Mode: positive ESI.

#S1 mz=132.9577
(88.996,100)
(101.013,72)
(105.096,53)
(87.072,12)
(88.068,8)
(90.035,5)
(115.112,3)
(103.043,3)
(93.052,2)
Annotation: Reads as inorganic or metal-containing ion. This scan alone may not settle the call. tR 604 s.

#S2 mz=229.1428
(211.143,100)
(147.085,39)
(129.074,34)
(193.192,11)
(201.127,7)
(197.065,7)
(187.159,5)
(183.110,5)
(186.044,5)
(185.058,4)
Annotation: Tentative composition C12H21O4+. This scan alone may not settle the call. Much of the strong signal is not assigned to this ion. tR 604 s.

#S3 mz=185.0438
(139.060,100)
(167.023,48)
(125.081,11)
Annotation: Ion formula C8H9O5+; adduct and structure open. This scan alone may not settle the call. Much of the strong signal is not assigned to this ion. tR 604 s.

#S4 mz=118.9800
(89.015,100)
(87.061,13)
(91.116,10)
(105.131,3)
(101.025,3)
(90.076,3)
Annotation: Reads as inorganic or metal-containing ion. This scan alone may not settle the call. tR 604 s.

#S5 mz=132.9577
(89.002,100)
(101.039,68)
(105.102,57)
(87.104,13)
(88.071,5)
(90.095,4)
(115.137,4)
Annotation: Reads as inorganic or metal-containing ion. This scan alone may not settle the call. tR 605 s.

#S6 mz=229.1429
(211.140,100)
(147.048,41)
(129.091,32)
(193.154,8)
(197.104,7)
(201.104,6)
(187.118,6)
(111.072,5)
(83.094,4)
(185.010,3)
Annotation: Tentative composition C12H21O4+. This scan alone may not settle the call. Much of the strong signal is not assigned to this ion. tR 605 s.

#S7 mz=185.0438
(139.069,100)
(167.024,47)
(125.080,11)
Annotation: Ion formula C8H9O5+; adduct and structure open. This scan alone may not settle the call. Much of the strong signal is not assigned to this ion. tR 605 s.

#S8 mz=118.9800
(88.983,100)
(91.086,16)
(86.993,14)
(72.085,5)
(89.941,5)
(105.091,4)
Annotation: Reads as inorganic or metal-containing ion. This scan alone may not settle the call. tR 605 s.

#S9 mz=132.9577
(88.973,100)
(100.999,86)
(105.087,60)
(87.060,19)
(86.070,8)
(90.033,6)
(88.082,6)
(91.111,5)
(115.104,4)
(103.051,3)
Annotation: Reads as inorganic or metal-containing ion. This scan alone may not settle the call. tR 605 s.

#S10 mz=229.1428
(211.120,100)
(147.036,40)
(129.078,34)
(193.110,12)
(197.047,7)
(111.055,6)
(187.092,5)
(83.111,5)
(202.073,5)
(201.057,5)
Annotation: Ion formula C12H21O4+; adduct and structure open. This scan alone may not settle the call. Much of the strong signal is not assigned to this ion. tR 606 s.

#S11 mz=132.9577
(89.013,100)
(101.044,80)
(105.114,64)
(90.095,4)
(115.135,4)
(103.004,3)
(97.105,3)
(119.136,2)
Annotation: Reads as inorganic or metal-containing ion. This scan alone may not settle the call. tR 606 s.

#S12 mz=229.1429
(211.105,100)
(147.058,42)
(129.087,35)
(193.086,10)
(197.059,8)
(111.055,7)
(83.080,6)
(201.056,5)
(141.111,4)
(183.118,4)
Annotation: Ion formula C12H21O4+; adduct and structure open. This scan alone may not settle the call. Much of the strong signal is not assigned to this ion. tR 607 s.

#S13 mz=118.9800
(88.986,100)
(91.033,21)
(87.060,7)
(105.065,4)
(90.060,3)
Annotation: Reads as inorganic or metal-containing ion. This scan alone may not settle the call. tR 607 s.

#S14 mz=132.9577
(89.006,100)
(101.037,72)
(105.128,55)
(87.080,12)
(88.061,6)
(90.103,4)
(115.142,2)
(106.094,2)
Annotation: Reads as inorganic or metal-containing ion. This scan alone may not settle the call. tR 607 s.

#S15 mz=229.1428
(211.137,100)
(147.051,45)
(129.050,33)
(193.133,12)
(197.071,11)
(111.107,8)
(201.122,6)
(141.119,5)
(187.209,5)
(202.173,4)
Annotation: Tentative composition C12H21O4+. This scan alone may not settle the call. Much of the strong signal is not assigned to this ion. tR 608 s.

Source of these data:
Sample origin: Homo sapiens
Instrument: LTQ Orbitrap Velos (Thermo Scientific)
Study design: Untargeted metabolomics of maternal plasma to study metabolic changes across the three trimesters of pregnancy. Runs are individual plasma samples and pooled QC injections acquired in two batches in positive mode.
Material: maternal plasma
Dataset: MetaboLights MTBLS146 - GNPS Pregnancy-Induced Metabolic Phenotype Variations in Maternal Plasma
Tags: Homo sapiens
